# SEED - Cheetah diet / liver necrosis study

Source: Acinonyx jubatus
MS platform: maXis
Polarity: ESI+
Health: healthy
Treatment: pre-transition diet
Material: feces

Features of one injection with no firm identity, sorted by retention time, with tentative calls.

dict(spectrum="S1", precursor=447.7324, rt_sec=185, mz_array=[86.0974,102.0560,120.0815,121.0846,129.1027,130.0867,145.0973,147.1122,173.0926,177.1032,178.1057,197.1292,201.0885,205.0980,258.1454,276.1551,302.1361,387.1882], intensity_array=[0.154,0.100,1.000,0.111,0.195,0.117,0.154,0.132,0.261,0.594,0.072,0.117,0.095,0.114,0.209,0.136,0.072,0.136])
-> Low-mass fragments fit 173.0926 C7H13N2O3+, 145.0973 C6H13N2O2+, 120.0815 C8H10N+, 102.0560 C4H8NO2+, 86.0974 C5H12N+. Possible markers: 120.0815 (phenylalanine immonium), 86.0974 (leucine or isoleucine immonium). No confident formula. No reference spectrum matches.

dict(spectrum="S2", precursor=657.3571, rt_sec=187, mz_array=[72.0819,129.1030,143.0832,157.0984,171.0775,175.1086,214.1189,242.1511,270.1459,285.1925,286.1961,313.1881,327.1693,345.1773,346.1807,454.2696,582.3204,657.3513], intensity_array=[0.049,0.237,0.056,0.172,0.329,0.063,0.275,0.085,0.226,0.180,0.043,0.081,0.053,1.000,0.159,0.041,0.050,0.096], annotation=["C4H10N+","C6H13N2O+","C6H11N2O2+","C7H13N2O2+","C7H11N2O3+","C7H15N2O3+","C9H16N3O3+","C11H20N3O3+","","C13H25N4O3+","","","","","","","",""])
-> Ion formula probably C28H49N8O10+. Confidence 0.66.

dict(spectrum="S3", precursor=611.3030, rt_sec=187, mz_array=[129.1023,136.0764,143.0814,147.0774,171.0794,173.0913,212.1040,223.1099,226.1193,230.1141,251.1048,261.1249,281.1285,295.1662,299.1342,320.1259,339.1996,438.2737], intensity_array=[0.211,1.000,0.417,0.270,0.192,0.250,0.322,0.333,0.233,0.197,0.168,0.184,0.207,0.418,0.220,0.165,0.285,0.175], annotation=["C6H13N2O+","C8H10NO+","C6H11N2O2+","C5H11N2O3+","C10H9N3+•","","C9H14N3O3+","C11H15N2O3+","C10H16N3O3+","C9H16N3O4+","","C14H17N2O3+","","","","C15H18N3O5+","C11H27N6O6+",""])
-> C27H43N6O10+; most likely C27H42N6O10 as [M+H]+. No structure assigned. Likely class: Polypeptides. Confidence 0.84.

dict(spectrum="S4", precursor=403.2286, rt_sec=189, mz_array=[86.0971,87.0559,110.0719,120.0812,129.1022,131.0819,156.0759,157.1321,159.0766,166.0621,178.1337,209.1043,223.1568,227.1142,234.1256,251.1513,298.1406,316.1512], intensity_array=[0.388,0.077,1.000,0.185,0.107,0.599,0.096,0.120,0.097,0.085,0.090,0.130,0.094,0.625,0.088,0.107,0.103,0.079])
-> Low-mass fragments fit 159.0766 C6H11N2O3+, 131.0819 C5H11N2O2+, 120.0812 C8H10N+, 87.0559 C3H7N2O+, 86.0971 C5H12N+. Possible markers: 120.0812 (phenylalanine immonium), 86.0971 (leucine or isoleucine immonium). No confident formula. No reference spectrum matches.

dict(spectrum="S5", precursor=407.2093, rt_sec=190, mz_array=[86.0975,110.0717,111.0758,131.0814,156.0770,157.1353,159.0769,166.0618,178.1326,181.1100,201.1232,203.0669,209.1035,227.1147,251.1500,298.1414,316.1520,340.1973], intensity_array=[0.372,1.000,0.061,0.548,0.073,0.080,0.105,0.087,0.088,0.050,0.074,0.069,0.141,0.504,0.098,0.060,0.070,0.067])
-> Low-mass fragments fit 159.0769 C6H11N2O3+, 156.0770 C6H10N3O2+, 131.0814 C5H11N2O2+, 86.0975 C5H12N+. Possible markers: 86.0975 (leucine or isoleucine immonium). No confident formula. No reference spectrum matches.

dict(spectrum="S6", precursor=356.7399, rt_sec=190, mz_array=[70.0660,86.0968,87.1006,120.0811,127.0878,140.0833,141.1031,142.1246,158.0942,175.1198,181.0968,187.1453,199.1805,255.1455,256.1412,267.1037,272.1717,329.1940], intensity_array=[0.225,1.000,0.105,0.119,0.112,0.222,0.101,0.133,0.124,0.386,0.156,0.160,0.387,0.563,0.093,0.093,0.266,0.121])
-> Low-mass fragments fit 127.0878 C6H11N2O+, 120.0811 C8H10N+, 86.0968 C5H12N+, 70.0660 C4H8N+. Possible markers: 86.0968 (leucine or isoleucine immonium), 70.0660 (proline immonium). No confident formula. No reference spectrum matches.

dict(spectrum="S7", precursor=717.3768, rt_sec=192, mz_array=[86.0972,118.0864,159.0769,173.0923,187.0720,230.1142,272.1588,299.1733,300.1566,301.1533,317.1830,383.1921,401.2047,418.2289,511.2536,529.2621,600.2987,601.3015], intensity_array=[0.494,0.159,0.170,0.153,0.623,0.864,0.198,0.337,1.000,0.433,0.405,0.487,0.584,0.271,0.205,0.179,0.479,0.157], annotation=["C5H12N+","C5H12NO2+","C6H11N2O3+","C7H13N2O3+","C7H11N2O4+","C9H16N3O4+","C7H22N5O6+","","","","","","","","","","C25H42N7O10+",""])
-> C30H53N8O12+; most likely C30H52N8O12 as [M+H]+. No structure assigned. Likely class: Carboxylic acids and derivatives. Confidence 0.88.

dict(spectrum="S8", precursor=279.1711, rt_sec=194, mz_array=[84.9631,86.0976,103.0560,120.0821,121.0860,132.0866,166.0874,173.0550,219.0639,262.1802], intensity_array=[0.048,0.451,0.048,1.000,0.105,0.043,0.166,0.042,0.077,0.054], annotation=["","C5H12N+","","C8H10N+","","","C9H12NO2+","","",""])
-> Tentatively H-Phe-Leu-OH, CC(C)CC(NC(=O)C(N)Cc1ccccc1)C(=O)O or a related isomer (C15H22N2O3, [M+H]+). Likely class: Carboxylic acids and derivatives. Confidence 0.54.

dict(spectrum="S9", precursor=527.3186, rt_sec=195, mz_array=[72.0815,116.0704,129.1025,130.1045,157.0972,183.1494,211.1444,214.1192,215.1367,228.1733,256.1634,268.1669,285.1931,286.1955,313.1864,314.1900,384.2599,412.2543], intensity_array=[0.258,0.369,1.000,0.110,0.774,0.144,0.281,0.915,0.275,0.113,0.196,0.191,0.816,0.155,0.838,0.138,0.309,0.195], annotation=["C4H10N+","C5H10NO2+","C6H13N2O+","","C7H13N2O2+","C10H19N2O+","C11H19N2O2+","C9H16N3O3+","","","C7H22N5O5+","C13H22N3O3+","C13H25N4O3+","","","","",""])
-> C24H43N6O7+; most likely C24H42N6O7 as [M+H]+. No structure assigned. Likely class: Polypeptides. Confidence 0.88.
Structure candidates for C24H42N6O7 [M+H]+, most likely first: CC(C)C(NC(=O)CN)C(=O)NCC(=O)NC(C(=O)NC(C(=O)N1CCCC1C(=O)O)C(C)C)C(C)C (in silico): 0.15; not listed: 0.85

dict(spectrum="S10", precursor=641.3616, rt_sec=195, mz_array=[116.0716,129.1028,136.0758,155.0821,157.0980,173.0939,189.0886,214.1195,215.1239,226.1536,232.1305,254.1507,285.1932,311.1724,313.1859,329.1826,330.1830,641.3540], intensity_array=[0.060,0.249,0.062,0.331,0.266,0.096,0.126,0.222,0.062,0.100,0.076,0.235,0.161,0.051,0.073,1.000,0.201,0.054], annotation=["C5H10NO2+","C6H13N2O+","C8H10NO+","C7H11N2O2+","C7H13N2O2+","C7H13N2O3+","","C9H16N3O3+","","","","C12H20N3O3+","C13H25N4O3+","","","","",""])
-> Tentatively CC(C)C(NC(=O)CN)C(=O)NCC(=O)NC(C(=O)N1CCCC1C(=O)NCC(=O)NC(C(=O)NCC(=O)O)C(C)C)C(C)C or a related isomer (C28H48N8O9, [M+H]+). Likely class: Polypeptides. Confidence 0.58.
Structure candidates for C28H48N8O9 [M+H]+, most likely first: CC(C)C(NC(=O)CN)C(=O)NCC(=O)NC(C(=O)N1CCCC1C(=O)NCC(=O)NC(C(=O)NCC(=O)O)C(C)C)C(C)C: 0.58; not listed: 0.42

dict(spectrum="S11", precursor=442.2678, rt_sec=196, mz_array=[72.0819,84.0823,86.0970,107.0504,116.0710,129.1030,136.0756,143.1177,157.0983,187.1078,200.1031,205.1329,206.1179,214.1178,215.1047,276.2080,277.1985,442.2707], intensity_array=[0.124,0.109,0.240,0.098,0.114,0.244,0.160,0.282,0.156,0.096,0.095,0.175,1.000,0.220,0.088,0.116,0.179,0.271], annotation=["C4H10N+","","C5H12N+","C7H7O+","C5H10NO2+","C6H13N2O+","C8H10NO+","C7H15N2O+","C7H13N2O2+","C8H15N2O3+","C8H14N3O3+","","C12H16NO2+","","C9H15N2O4+","C16H26N3O+","","C25H36N3O4+ precursor"])
-> Ion formula probably C25H36N3O4+. A better scan would help confirm this. Confidence 0.76.

dict(spectrum="S12", precursor=539.3168, rt_sec=198, mz_array=[72.0814,86.0972,120.0812,129.1017,130.0848,147.1144,155.0815,185.1652,202.0837,207.1132,212.1043,213.1589,283.1772,311.1731,317.2195,424.2575,432.2461,519.2792], intensity_array=[0.209,0.363,0.313,0.216,0.178,0.202,0.295,1.000,0.230,0.202,0.415,0.426,0.496,0.553,0.511,0.206,0.179,0.386], annotation=["C4H10N+","C5H12N+","C8H10N+","","","C6H15N2O2+","C7H11N2O2+","C10H21N2O+","C7H12N3O4+","C11H15N2O2+","C9H14N3O3+","","","C14H23N4O4+","C14H29N4O4+","C20H34N5O5+","C18H34N5O7+",""])
-> Ion formula probably C25H43N6O7+. Confidence 0.51.

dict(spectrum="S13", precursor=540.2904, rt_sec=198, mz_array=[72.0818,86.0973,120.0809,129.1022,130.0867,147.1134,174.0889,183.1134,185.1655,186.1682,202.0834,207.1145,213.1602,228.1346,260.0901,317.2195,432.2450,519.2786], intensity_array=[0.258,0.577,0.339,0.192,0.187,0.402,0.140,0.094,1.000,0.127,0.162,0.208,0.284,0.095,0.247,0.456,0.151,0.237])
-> Low-mass fragments fit 147.1134 C6H15N2O2+, 120.0809 C8H10N+, 86.0973 C5H12N+, 72.0818 C4H10N+. Possible markers: 120.0809 (phenylalanine immonium). No confident formula. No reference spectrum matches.

dict(spectrum="S14", precursor=509.2961, rt_sec=199, mz_array=[70.0669,74.0601,86.0972,116.0713,120.0808,129.1022,132.1007,136.0768,143.1159,169.0973,182.0803,187.1451,188.1455,215.1387,249.1228,277.1188,295.1657], intensity_array=[0.041,0.041,0.263,0.043,0.246,0.066,0.048,0.092,0.041,0.062,0.060,1.000,0.059,0.378,0.086,0.071,0.148], annotation=["","C3H8NO+","C5H12N+","C5H10NO2+","C8H10N+","C6H13N2O+","","C8H10NO+","","C8H13N2O2+","","C9H19N2O2+","","C10H19N2O3+","","C14H17N2O4+","C15H23N2O4+"])
-> C25H41N4O7+; most likely C25H40N4O7 as [M+H]+. No structure assigned. Confidence 0.86.

dict(spectrum="S15", precursor=887.4833, rt_sec=202, mz_array=[230.1138,258.1104,286.1398,301.1509,317.1855,357.1782,371.1921,418.2284,442.2676,470.2614,471.2639,553.2992,571.3085,681.3594,699.3668,770.4047,771.4063,887.4816], intensity_array=[0.280,0.194,0.331,0.179,0.165,0.498,0.246,0.371,0.255,0.400,0.163,0.337,0.275,0.164,0.402,0.479,0.236,1.000], annotation=["C9H16N3O4+","","","","","","","","","","","","","","","C33H56N9O12+","","C38H67N10O14+ precursor"])
-> Ion formula probably C38H67N10O14+. Confidence 0.69.

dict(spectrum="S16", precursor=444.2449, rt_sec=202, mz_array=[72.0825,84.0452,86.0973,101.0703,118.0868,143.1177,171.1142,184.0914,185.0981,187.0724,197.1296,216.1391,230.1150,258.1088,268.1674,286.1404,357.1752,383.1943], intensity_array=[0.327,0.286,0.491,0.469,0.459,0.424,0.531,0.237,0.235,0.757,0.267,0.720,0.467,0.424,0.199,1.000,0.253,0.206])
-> Low-mass fragments fit 118.0868 C5H12NO2+, 101.0703 C4H9N2O+, 86.0973 C5H12N+, 84.0452 C4H6NO+. Possible markers: 86.0973 (leucine or isoleucine immonium), 84.0452 (glutamate or glutamine fragment). No confident formula. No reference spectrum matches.

dict(spectrum="S17", precursor=613.3674, rt_sec=202, mz_array=[70.0666,86.0977,115.0863,116.0719,129.1020,136.0767,143.0814,155.0830,169.0974,173.0944,175.1195,189.0889,213.1232,215.1418,230.1167,326.1719,458.2615,613.3658], intensity_array=[0.097,0.122,0.103,0.095,0.140,0.076,0.097,0.073,0.097,0.170,0.160,0.107,0.080,0.113,0.121,0.086,0.136,1.000], annotation=["","C5H12N+","C5H11N2O+","C5H10NO2+","C6H13N2O+","C8H10NO+","C6H11N2O2+","C7H11N2O2+","C8H13N2O2+","C10H11N3+•","C6H15N4O2+","","","C13H17N3+•","C10H12N7+","","C20H36N5O7+","C27H49N8O8+ precursor"])
-> C27H49N8O8+; most likely C27H48N8O8 as [M+H]+. No structure assigned. Likely class: Polypeptides. A better scan would help confirm this. Confidence 0.87.

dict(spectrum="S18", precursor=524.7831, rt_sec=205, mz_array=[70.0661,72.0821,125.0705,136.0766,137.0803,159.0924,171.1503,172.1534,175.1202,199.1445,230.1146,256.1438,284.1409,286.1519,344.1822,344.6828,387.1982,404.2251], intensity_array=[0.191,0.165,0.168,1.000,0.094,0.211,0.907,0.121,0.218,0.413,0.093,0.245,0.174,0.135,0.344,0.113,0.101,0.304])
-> Low-mass fragments fit 159.0924 C10H11N2+, 136.0766 C8H10NO+, 72.0821 C4H10N+, 70.0661 C4H8N+. Possible markers: 159.0924 (tryptophan immonium), 136.0766 (tyrosine immonium), 70.0661 (proline immonium). No confident formula. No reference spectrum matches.

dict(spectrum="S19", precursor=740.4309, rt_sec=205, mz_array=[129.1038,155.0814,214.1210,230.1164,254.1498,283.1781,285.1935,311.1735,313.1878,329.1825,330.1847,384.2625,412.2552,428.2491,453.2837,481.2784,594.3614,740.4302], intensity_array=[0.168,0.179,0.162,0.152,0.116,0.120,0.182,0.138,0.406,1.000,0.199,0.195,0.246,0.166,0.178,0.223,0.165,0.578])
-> Low-mass fragments fit 129.1038 C6H13N2O+. No confident formula. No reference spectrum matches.

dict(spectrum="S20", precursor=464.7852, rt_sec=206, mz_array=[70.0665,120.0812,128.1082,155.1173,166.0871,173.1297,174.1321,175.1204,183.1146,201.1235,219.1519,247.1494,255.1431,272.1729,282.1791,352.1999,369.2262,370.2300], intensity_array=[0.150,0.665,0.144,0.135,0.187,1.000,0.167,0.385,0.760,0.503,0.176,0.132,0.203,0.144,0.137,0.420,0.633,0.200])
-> Low-mass fragments fit 128.1082 C7H14NO+, 120.0812 C8H10N+. Possible markers: 120.0812 (phenylalanine immonium). No confident formula. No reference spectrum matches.

dict(spectrum="S21", precursor=547.2877, rt_sec=207, mz_array=[70.0665,86.0973,110.0718,120.0819,132.1020,141.1026,169.0978,181.1089,192.0786,203.1398,209.1044,212.1030,234.1249,238.1194,283.1401,286.1764,287.1803,340.1444], intensity_array=[0.178,0.157,0.250,0.248,0.217,0.355,0.639,0.232,0.274,0.155,0.813,0.422,0.513,0.267,0.139,1.000,0.182,0.187], annotation=["C4H8N+","C5H12N+","C5H8N3+","C8H10N+","C6H14NO2+","C7H13N2O+","C8H13N2O2+","","C9H10N3O2+","C9H19N2O3+","C9H13N4O2+","C9H14N3O3+","C12H16N3O2+","C11H16N3O3+","C12H19N4O4+","C13H24N3O4+","","C19H20N2O4+•"])
-> Ion formula probably C26H39N6O7+. Confidence 0.58.

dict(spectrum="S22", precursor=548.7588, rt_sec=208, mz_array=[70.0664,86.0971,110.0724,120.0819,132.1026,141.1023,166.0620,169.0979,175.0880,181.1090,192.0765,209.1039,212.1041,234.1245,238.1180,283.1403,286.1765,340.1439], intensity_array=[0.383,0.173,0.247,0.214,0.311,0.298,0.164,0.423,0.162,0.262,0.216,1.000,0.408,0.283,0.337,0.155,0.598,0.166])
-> Low-mass fragments fit 120.0819 C8H10N+, 86.0971 C5H12N+, 70.0664 C4H8N+. Possible markers: 120.0819 (phenylalanine immonium), 86.0971 (leucine or isoleucine immonium), 70.0664 (proline immonium). No confident formula. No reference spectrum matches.

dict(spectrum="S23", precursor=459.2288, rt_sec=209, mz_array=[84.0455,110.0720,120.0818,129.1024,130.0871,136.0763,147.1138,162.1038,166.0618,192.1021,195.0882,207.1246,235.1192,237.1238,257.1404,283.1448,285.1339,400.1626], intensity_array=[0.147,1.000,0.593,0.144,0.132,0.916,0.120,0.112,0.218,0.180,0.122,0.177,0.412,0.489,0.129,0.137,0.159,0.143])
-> Low-mass fragments fit 130.0871 C6H12NO2+, 120.0818 C8H10N+, 84.0455 C4H6NO+. Possible markers: 120.0818 (phenylalanine immonium). No confident formula. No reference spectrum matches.

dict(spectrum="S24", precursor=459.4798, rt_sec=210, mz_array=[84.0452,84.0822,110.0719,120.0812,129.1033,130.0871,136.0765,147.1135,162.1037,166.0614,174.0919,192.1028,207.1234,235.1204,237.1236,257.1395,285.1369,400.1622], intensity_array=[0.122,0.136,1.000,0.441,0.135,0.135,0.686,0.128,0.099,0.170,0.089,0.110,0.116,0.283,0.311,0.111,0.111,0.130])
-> Low-mass fragments fit 130.0871 C6H12NO2+, 129.1033 C6H13N2O+, 120.0812 C8H10N+, 84.0452 C4H6NO+. Possible markers: 120.0812 (phenylalanine immonium). No confident formula. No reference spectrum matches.

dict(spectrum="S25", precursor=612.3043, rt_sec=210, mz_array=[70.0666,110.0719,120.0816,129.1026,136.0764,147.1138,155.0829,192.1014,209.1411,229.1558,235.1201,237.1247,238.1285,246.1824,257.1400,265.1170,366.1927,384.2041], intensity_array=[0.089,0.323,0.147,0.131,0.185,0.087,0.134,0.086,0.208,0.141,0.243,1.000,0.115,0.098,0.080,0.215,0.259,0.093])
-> Low-mass fragments fit 120.0816 C8H10N+. No confident formula. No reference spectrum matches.
